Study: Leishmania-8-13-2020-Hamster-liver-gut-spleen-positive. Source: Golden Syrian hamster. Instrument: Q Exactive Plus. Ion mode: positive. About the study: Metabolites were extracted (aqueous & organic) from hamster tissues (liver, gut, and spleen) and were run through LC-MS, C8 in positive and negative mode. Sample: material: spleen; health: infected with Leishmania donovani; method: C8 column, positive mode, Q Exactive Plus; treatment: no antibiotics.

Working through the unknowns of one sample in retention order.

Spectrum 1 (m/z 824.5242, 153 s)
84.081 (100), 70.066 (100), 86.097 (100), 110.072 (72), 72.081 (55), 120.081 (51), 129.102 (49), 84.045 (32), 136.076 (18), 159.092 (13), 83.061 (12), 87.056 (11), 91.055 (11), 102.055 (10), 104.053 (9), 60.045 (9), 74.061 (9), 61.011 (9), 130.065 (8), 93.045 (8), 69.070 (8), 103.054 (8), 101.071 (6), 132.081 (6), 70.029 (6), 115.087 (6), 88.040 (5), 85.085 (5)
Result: Fragments with one fitting formula: 159.092 C10H11N2+, 132.081 C9H10N+, 130.065 C9H8N+, 120.081 C8H10N+, 115.087 C5H11N2O+, 110.072 C5H8N3+, 103.054 C8H7+, 102.055 C4H8NO2+, 101.071 C4H9N2O+, 93.045 C5H5N2+, 91.055 C7H7+, 88.040 C3H6NO2+, 87.056 C3H7N2O+, 86.097 C5H12N+, 84.081 C5H10N+, 84.045 C4H6NO+, 83.061 C4H7N2+, 74.061 C3H8NO+, 72.081 C4H10N+, 70.066 C4H8N+, 70.029 C3H4NO+, 69.070 C5H9+, 60.045 C2H6NO+. Commonly read as 120.081 (phenylalanine immonium), 110.072 (histidine immonium), 84.081 (lysine or pipecolate immonium), though other structures fit.

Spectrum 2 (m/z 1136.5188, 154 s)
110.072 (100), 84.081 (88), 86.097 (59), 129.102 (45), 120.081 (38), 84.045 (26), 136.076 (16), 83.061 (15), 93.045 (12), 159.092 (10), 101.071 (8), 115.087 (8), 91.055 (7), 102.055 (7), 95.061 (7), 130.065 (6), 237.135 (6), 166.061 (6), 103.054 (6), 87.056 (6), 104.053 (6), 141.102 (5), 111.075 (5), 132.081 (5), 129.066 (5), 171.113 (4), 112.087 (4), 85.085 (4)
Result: Fragments with one fitting formula: 159.092 C10H11N2+, 132.081 C9H10N+, 130.065 C9H8N+, 120.081 C8H10N+, 115.087 C5H11N2O+, 110.072 C5H8N3+, 103.054 C8H7+, 102.055 C4H8NO2+, 101.071 C4H9N2O+, 95.061 C5H7N2+, 93.045 C5H5N2+, 91.055 C7H7+, 87.056 C3H7N2O+, 86.097 C5H12N+, 84.081 C5H10N+, 84.045 C4H6NO+, 83.061 C4H7N2+. Commonly read as 120.081 (phenylalanine immonium), 110.072 (histidine immonium), 84.081 (lysine or pipecolate immonium), though other structures fit.

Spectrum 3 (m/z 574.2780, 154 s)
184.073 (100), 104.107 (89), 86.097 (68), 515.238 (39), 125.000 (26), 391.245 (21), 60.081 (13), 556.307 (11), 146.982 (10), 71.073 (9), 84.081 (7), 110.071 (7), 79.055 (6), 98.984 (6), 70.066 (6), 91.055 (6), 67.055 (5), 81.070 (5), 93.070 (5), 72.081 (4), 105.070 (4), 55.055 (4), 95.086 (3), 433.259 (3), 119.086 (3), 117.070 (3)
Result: Fragments with one fitting formula: 110.071 C5H8N3+, 104.107 C5H14NO+, 91.055 C7H7+, 86.097 C5H12N+, 84.081 C5H10N+, 79.055 C6H7+, 70.066 C4H8N+, 67.055 C5H7+, 60.081 C3H10N+. Commonly read as 104.107 (choline), though other structures fit.

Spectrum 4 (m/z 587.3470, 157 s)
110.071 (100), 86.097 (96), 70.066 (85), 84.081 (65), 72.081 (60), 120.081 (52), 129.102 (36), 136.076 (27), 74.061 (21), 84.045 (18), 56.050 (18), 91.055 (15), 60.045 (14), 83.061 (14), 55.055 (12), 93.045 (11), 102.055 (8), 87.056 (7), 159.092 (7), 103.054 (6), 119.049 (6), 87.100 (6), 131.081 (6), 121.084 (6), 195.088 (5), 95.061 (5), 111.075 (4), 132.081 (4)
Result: Fragments with one fitting formula: 159.092 C10H11N2+, 131.081 C5H11N2O2+, 120.081 C8H10N+, 110.071 C5H8N3+, 103.054 C8H7+, 102.055 C4H8NO2+, 93.045 C5H5N2+, 91.055 C7H7+, 87.056 C3H7N2O+, 86.097 C5H12N+, 84.081 C5H10N+, 84.045 C4H6NO+, 83.061 C4H7N2+, 74.061 C3H8NO+, 72.081 C4H10N+, 70.066 C4H8N+, 60.045 C2H6NO+, 56.050 C3H6N+, 55.055 C4H7+. Commonly read as 120.081 (phenylalanine immonium), 110.071 (histidine immonium), 84.081 (lysine or pipecolate immonium), though other structures fit.

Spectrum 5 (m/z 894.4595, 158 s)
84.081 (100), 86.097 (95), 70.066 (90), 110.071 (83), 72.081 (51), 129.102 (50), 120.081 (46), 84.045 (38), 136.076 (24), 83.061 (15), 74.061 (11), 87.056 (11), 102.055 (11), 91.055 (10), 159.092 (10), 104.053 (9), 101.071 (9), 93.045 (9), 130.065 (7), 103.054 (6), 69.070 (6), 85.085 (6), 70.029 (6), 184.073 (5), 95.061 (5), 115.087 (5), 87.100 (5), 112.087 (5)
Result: Fragments with one fitting formula: 159.092 C10H11N2+, 130.065 C9H8N+, 120.081 C8H10N+, 115.087 C5H11N2O+, 110.071 C5H8N3+, 103.054 C8H7+, 102.055 C4H8NO2+, 101.071 C4H9N2O+, 95.061 C5H7N2+, 93.045 C5H5N2+, 91.055 C7H7+, 87.056 C3H7N2O+, 86.097 C5H12N+, 84.081 C5H10N+, 84.045 C4H6NO+, 83.061 C4H7N2+, 74.061 C3H8NO+, 72.081 C4H10N+, 70.066 C4H8N+, 70.029 C3H4NO+, 69.070 C5H9+. Commonly read as 120.081 (phenylalanine immonium), 110.071 (histidine immonium), 84.081 (lysine or pipecolate immonium), though other structures fit.

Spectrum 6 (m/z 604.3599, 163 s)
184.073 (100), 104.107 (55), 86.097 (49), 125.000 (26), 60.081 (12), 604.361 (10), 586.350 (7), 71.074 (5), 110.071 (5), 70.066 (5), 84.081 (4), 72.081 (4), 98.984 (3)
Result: Best ion formula, uncertain: C30H55NO9P+.
Peak formulas, by exact mass: 604.361 precursor | 586.350 C30H53NO8P+ | 184.073 C5H15NO4P+ | 125.000 C2H6O4P+ | 104.107 C5H14NO+ | 86.097 C5H12N+ | 70.066 C4H8N+ | 60.081 C3H10N+

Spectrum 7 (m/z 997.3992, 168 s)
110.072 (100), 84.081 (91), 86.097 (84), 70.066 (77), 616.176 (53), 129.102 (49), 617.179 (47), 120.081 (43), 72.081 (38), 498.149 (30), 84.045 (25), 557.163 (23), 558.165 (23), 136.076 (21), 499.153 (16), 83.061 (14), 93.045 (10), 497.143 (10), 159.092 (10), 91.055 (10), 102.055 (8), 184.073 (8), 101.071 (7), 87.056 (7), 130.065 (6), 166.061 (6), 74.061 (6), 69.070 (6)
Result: Fragments with one fitting formula: 159.092 C10H11N2+, 130.065 C9H8N+, 120.081 C8H10N+, 110.072 C5H8N3+, 102.055 C4H8NO2+, 101.071 C4H9N2O+, 93.045 C5H5N2+, 91.055 C7H7+, 87.056 C3H7N2O+, 86.097 C5H12N+, 84.081 C5H10N+, 84.045 C4H6NO+, 83.061 C4H7N2+, 74.061 C3H8NO+, 72.081 C4H10N+, 70.066 C4H8N+, 69.070 C5H9+. Commonly read as 120.081 (phenylalanine immonium), 110.072 (histidine immonium), 84.081 (lysine or pipecolate immonium), though other structures fit.

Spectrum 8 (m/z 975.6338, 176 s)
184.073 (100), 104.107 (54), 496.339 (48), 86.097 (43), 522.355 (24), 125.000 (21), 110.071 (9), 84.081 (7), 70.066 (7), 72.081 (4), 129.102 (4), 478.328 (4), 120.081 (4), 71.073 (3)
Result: Fragments with one fitting formula: 110.071 C5H8N3+, 104.107 C5H14NO+, 86.097 C5H12N+, 84.081 C5H10N+, 70.066 C4H8N+. Commonly read as 104.107 (choline), though other structures fit.

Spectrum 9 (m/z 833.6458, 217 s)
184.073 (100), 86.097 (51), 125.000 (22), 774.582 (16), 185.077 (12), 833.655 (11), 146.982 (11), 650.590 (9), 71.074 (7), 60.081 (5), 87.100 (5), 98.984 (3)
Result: Best ion formula, uncertain: C47H91N2NaO6P+.
Peak formulas, by exact mass: 833.655 precursor | 774.582 C44H82NNaO6P+ | 146.982 C2H5NaO4P+ | 86.097 C5H12N+ | 60.081 C3H10N+

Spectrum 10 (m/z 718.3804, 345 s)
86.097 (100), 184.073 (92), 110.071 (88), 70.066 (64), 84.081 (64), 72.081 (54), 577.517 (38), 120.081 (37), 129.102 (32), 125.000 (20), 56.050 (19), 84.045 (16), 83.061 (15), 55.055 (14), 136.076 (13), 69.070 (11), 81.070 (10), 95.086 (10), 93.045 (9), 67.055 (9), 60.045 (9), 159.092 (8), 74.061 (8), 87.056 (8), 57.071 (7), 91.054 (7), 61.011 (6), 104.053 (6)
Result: Fragments with one fitting formula: 159.092 C10H11N2+, 120.081 C8H10N+, 110.071 C5H8N3+, 95.086 C7H11+, 93.045 C5H5N2+, 91.054 C7H7+, 87.056 C3H7N2O+, 86.097 C5H12N+, 84.081 C5H10N+, 84.045 C4H6NO+, 83.061 C4H7N2+, 81.070 C6H9+, 74.061 C3H8NO+, 72.081 C4H10N+, 70.066 C4H8N+, 69.070 C5H9+, 67.055 C5H7+, 60.045 C2H6NO+, 57.071 C4H9+, 56.050 C3H6N+, 55.055 C4H7+. Commonly read as 120.081 (phenylalanine immonium), 110.071 (histidine immonium), 84.081 (lysine or pipecolate immonium), though other structures fit.

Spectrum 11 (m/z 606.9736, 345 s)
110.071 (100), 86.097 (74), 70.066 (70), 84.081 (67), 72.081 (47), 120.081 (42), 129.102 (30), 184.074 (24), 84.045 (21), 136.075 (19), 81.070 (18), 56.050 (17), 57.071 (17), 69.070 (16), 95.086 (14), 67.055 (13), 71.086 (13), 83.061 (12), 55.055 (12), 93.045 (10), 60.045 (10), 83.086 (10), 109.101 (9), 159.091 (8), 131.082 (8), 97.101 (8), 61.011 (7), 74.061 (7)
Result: Fragments with one fitting formula: 131.082 C5H11N2O2+, 120.081 C8H10N+, 110.071 C5H8N3+, 109.101 C8H13+, 97.101 C7H13+, 95.086 C7H11+, 93.045 C5H5N2+, 86.097 C5H12N+, 84.081 C5H10N+, 84.045 C4H6NO+, 83.086 C6H11+, 83.061 C4H7N2+, 81.070 C6H9+, 74.061 C3H8NO+, 72.081 C4H10N+, 71.086 C5H11+, 70.066 C4H8N+, 69.070 C5H9+, 67.055 C5H7+, 60.045 C2H6NO+, 57.071 C4H9+, 56.050 C3H6N+, 55.055 C4H7+. Commonly read as 120.081 (phenylalanine immonium), 110.071 (histidine immonium), 84.081 (lysine or pipecolate immonium), though other structures fit.

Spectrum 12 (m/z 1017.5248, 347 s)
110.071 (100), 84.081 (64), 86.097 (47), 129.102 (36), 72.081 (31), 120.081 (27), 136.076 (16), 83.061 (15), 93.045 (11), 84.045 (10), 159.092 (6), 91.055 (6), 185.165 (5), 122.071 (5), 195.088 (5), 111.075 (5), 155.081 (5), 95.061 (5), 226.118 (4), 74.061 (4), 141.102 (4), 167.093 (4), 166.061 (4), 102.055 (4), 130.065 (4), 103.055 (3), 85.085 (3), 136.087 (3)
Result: Fragments with one fitting formula: 159.092 C10H11N2+, 136.076 C8H10NO+, 122.071 C6H8N3+, 120.081 C8H10N+, 110.071 C5H8N3+, 93.045 C5H5N2+, 91.055 C7H7+, 86.097 C5H12N+, 84.081 C5H10N+, 84.045 C4H6NO+, 83.061 C4H7N2+, 72.081 C4H10N+. Commonly read as 136.076 (tyrosine immonium), 120.081 (phenylalanine immonium), 110.071 (histidine immonium), though other structures fit.

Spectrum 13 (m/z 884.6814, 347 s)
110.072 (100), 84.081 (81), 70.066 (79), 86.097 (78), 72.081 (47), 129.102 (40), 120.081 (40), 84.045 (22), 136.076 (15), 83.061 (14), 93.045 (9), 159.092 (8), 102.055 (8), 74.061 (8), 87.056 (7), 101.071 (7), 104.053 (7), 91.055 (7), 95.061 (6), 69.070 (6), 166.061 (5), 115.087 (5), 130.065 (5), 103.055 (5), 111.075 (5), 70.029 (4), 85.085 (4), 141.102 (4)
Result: Fragments with one fitting formula: 159.092 C10H11N2+, 120.081 C8H10N+, 115.087 C5H11N2O+, 110.072 C5H8N3+, 102.055 C4H8NO2+, 101.071 C4H9N2O+, 95.061 C5H7N2+, 93.045 C5H5N2+, 91.055 C7H7+, 87.056 C3H7N2O+, 86.097 C5H12N+, 84.081 C5H10N+, 84.045 C4H6NO+, 83.061 C4H7N2+, 74.061 C3H8NO+, 72.081 C4H10N+, 70.066 C4H8N+, 69.070 C5H9+. Commonly read as 120.081 (phenylalanine immonium), 110.072 (histidine immonium), 84.081 (lysine or pipecolate immonium), though other structures fit.

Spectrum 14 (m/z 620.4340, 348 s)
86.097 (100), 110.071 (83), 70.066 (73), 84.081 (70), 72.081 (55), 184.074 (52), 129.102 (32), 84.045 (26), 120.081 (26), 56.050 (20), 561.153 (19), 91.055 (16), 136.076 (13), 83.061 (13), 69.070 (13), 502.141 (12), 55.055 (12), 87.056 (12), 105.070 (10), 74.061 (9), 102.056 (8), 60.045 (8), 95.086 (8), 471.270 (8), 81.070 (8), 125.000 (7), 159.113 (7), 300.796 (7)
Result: Fragments with one fitting formula: 159.113 C7H15N2O2+, 136.076 C8H10NO+, 120.081 C8H10N+, 110.071 C5H8N3+, 105.070 C8H9+, 102.056 C4H8NO2+, 95.086 C7H11+, 91.055 C7H7+, 87.056 C3H7N2O+, 86.097 C5H12N+, 84.081 C5H10N+, 84.045 C4H6NO+, 83.061 C4H7N2+, 81.070 C6H9+, 74.061 C3H8NO+, 72.081 C4H10N+, 70.066 C4H8N+, 69.070 C5H9+, 60.045 C2H6NO+, 56.050 C3H6N+, 55.055 C4H7+. Commonly read as 120.081 (phenylalanine immonium), 110.071 (histidine immonium), 91.055 (benzyl or tropylium), though other structures fit.

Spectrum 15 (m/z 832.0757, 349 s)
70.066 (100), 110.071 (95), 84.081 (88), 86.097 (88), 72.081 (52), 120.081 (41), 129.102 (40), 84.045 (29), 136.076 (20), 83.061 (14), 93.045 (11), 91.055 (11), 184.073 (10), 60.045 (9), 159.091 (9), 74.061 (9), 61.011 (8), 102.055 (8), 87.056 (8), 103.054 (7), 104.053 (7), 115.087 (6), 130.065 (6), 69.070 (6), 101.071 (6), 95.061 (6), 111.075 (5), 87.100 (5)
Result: Fragments with one fitting formula: 159.091 C10H11N2+, 130.065 C9H8N+, 120.081 C8H10N+, 115.087 C5H11N2O+, 110.071 C5H8N3+, 103.054 C8H7+, 102.055 C4H8NO2+, 101.071 C4H9N2O+, 95.061 C5H7N2+, 93.045 C5H5N2+, 91.055 C7H7+, 87.056 C3H7N2O+, 86.097 C5H12N+, 84.081 C5H10N+, 84.045 C4H6NO+, 83.061 C4H7N2+, 74.061 C3H8NO+, 72.081 C4H10N+, 70.066 C4H8N+, 69.070 C5H9+, 60.045 C2H6NO+. Commonly read as 120.081 (phenylalanine immonium), 110.071 (histidine immonium), 84.081 (lysine or pipecolate immonium), though other structures fit.

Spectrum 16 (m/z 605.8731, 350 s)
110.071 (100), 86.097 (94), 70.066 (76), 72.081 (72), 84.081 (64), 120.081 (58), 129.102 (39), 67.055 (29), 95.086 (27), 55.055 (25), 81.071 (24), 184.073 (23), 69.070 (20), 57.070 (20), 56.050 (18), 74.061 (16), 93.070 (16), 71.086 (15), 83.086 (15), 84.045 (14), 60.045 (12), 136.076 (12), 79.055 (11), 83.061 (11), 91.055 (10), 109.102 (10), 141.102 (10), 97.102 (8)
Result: Fragments with one fitting formula: 120.081 C8H10N+, 110.071 C5H8N3+, 109.102 C8H13+, 97.102 C7H13+, 95.086 C7H11+, 93.070 C7H9+, 91.055 C7H7+, 86.097 C5H12N+, 84.081 C5H10N+, 84.045 C4H6NO+, 83.086 C6H11+, 83.061 C4H7N2+, 81.071 C6H9+, 79.055 C6H7+, 74.061 C3H8NO+, 72.081 C4H10N+, 71.086 C5H11+, 70.066 C4H8N+, 69.070 C5H9+, 67.055 C5H7+, 60.045 C2H6NO+, 57.070 C4H9+, 56.050 C3H6N+, 55.055 C4H7+. Commonly read as 120.081 (phenylalanine immonium), 110.071 (histidine immonium), 84.081 (lysine or pipecolate immonium), though other structures fit.

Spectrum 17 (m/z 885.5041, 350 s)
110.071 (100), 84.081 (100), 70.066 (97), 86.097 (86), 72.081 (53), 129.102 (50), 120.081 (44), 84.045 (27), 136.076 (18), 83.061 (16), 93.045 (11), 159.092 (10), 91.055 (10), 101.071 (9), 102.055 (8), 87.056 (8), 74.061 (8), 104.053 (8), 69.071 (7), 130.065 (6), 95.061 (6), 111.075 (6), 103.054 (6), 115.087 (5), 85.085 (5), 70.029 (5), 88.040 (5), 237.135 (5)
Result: Fragments with one fitting formula: 159.092 C10H11N2+, 130.065 C9H8N+, 120.081 C8H10N+, 115.087 C5H11N2O+, 110.071 C5H8N3+, 103.054 C8H7+, 102.055 C4H8NO2+, 101.071 C4H9N2O+, 95.061 C5H7N2+, 93.045 C5H5N2+, 91.055 C7H7+, 87.056 C3H7N2O+, 86.097 C5H12N+, 84.081 C5H10N+, 84.045 C4H6NO+, 83.061 C4H7N2+, 74.061 C3H8NO+, 72.081 C4H10N+, 70.066 C4H8N+, 69.071 C5H9+. Commonly read as 120.081 (phenylalanine immonium), 110.071 (histidine immonium), 84.081 (lysine or pipecolate immonium), though other structures fit.

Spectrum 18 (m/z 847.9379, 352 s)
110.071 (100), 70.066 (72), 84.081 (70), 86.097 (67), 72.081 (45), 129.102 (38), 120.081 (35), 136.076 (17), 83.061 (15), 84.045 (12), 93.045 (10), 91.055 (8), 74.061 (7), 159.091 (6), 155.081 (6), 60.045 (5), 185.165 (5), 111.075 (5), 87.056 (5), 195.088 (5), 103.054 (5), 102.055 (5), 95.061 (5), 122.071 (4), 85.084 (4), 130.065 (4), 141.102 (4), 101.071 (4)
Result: Fragments with one fitting formula: 159.091 C10H11N2+, 120.081 C8H10N+, 110.071 C5H8N3+, 93.045 C5H5N2+, 91.055 C7H7+, 86.097 C5H12N+, 84.081 C5H10N+, 84.045 C4H6NO+, 83.061 C4H7N2+, 74.061 C3H8NO+, 72.081 C4H10N+, 70.066 C4H8N+, 60.045 C2H6NO+. Commonly read as 120.081 (phenylalanine immonium), 110.071 (histidine immonium), 86.097 (leucine or isoleucine immonium), though other structures fit.

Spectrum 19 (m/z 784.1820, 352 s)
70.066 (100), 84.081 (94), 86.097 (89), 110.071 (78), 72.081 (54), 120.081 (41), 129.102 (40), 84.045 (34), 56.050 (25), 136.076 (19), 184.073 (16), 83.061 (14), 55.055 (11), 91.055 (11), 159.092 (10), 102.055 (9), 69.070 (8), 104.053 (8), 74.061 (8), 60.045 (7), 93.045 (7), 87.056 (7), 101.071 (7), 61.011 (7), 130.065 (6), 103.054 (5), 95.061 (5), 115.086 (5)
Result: Fragments with one fitting formula: 159.092 C10H11N2+, 130.065 C9H8N+, 120.081 C8H10N+, 110.071 C5H8N3+, 103.054 C8H7+, 102.055 C4H8NO2+, 101.071 C4H9N2O+, 93.045 C5H5N2+, 91.055 C7H7+, 87.056 C3H7N2O+, 86.097 C5H12N+, 84.081 C5H10N+, 84.045 C4H6NO+, 83.061 C4H7N2+, 74.061 C3H8NO+, 72.081 C4H10N+, 70.066 C4H8N+, 69.070 C5H9+, 60.045 C2H6NO+, 56.050 C3H6N+, 55.055 C4H7+. Commonly read as 120.081 (phenylalanine immonium), 110.071 (histidine immonium), 84.081 (lysine or pipecolate immonium), though other structures fit.
